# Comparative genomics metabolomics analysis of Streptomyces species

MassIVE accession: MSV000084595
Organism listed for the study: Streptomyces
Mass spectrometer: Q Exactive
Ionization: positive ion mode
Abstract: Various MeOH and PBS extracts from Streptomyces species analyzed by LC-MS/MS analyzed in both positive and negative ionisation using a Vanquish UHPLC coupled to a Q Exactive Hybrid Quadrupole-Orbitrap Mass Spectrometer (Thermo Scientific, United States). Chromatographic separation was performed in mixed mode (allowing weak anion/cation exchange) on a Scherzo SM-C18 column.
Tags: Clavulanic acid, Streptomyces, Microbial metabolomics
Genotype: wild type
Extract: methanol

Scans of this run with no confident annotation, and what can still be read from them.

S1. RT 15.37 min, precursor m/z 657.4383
107.086/999 [C8H11+]  149.096/646 [C10H13O+]  125.096/592 [C8H13O+]  123.081/483 [C8H11O+]  109.102/359 [C8H13+]  153.091/332 [C9H13O2+]  93.070/250 [C7H9+]  167.107/239 [C10H15O2+]  95.086/231 [C7H11+]  121.101/214 [C9H13+]  135.080/207 [C9H11O+]  81.071/205 [C6H9+]  109.065/201 [C7H9O+]  119.086/186 [C9H11+]
Which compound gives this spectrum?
[M+H]+ of C39H60O8; a weak lead is C=CC=CCCC1OC2CCC3(C)OC4C(O)CC5(C)OC(CCC=C(C)C(C)=CC=O)C(C)CC5OC4CC3OC2CCC1(C)O or something close to it. (p = 0.51).
Candidates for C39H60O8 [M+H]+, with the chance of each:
C=CC=CCCC1OC2CCC3(C)OC4C(O)CC5(C)OC(CCC=C(C)C(C)=CC=O)C(C)CC5OC4CC3OC2CCC1(C)O 15%
C=CC=CCCC1CC(C)(O)CC2OC3CC4OC5CC(C)C(CCC=C(C)C(C)=CC=O)OC5(C)CC(O)C4OC3(C)CCC2O1 10%
other 75%

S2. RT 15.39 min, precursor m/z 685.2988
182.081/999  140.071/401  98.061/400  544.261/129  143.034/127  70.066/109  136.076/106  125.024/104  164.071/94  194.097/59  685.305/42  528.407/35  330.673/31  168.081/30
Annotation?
By mass alone: 143.034 C6H7O4+, 140.071 C7H10NO2+, 136.076 C8H10NO+, 125.024 C6H5O3+, 98.061 C5H8NO+. No formula scored well. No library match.

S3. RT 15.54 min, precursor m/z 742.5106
107.086/999 [C8H11+]  125.096/739 [C8H13O+]  149.096/532 [C10H13O+]  123.081/516 [C8H11O+]  153.091/368 [C9H13O2+]  95.086/267 [C7H11+]  109.101/213 [C8H13+]  93.070/209 [C7H9+]  135.080/206 [C9H11O+]  133.102/200 [C10H13+]  167.106/192 [C10H15O2+]  109.065/181 [C7H9O+]  121.102/179 [C9H13+]  81.070/177 [C6H9+]
Annotation?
[M+NH4]+ of C40H68O11; a weak lead is Nigericin, COC1CC(CC2CCC(C)C(C(C)C(=O)O)O2)OC2(OC(C)(C3CCC(C)(C4OC(C5OC(O)(CO)C(C)CC5C)CC4C)O3)CC2C)C1C or something close to it. (p = 0.69).
Candidates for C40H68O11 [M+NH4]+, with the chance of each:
Nigericin, COC1CC(CC2CCC(C)C(C(C)C(=O)O)O2)OC2(OC(C)(C3CCC(C)(C4OC(C5OC(O)(CO)C(C)CC5C)CC4C)O3)CC2C)C1C 9%
Abierixin, COC1CC(CC(O)CCC(C)C=C(C)C(=O)O)OC2(OC(C)(C3CCC(C)(C4OC(C5OC(O)(CO)C(C)CC5C)CC4C)O3)CC2C)C1C 7%
other 84%

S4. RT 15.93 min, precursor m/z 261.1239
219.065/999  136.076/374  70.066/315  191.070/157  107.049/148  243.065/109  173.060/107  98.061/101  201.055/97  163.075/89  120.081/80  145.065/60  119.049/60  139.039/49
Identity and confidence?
By mass alone: 136.076 C8H10NO+, 120.081 C8H10N+, 107.049 C7H7O+, 98.061 C5H8NO+. Often a marker: 136.076 (tyrosine immonium); isomers are possible. No formula scored well. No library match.

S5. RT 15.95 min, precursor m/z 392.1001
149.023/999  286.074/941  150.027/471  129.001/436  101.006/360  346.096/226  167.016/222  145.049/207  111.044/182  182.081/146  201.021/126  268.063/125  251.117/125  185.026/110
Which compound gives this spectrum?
Mass differences fit CH2O2 to 346.096. By mass alone: 149.023 C8H5O3+, 111.044 C6H7O2+. Often a marker: 149.023 (phthalate); isomers are possible. No formula scored well. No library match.
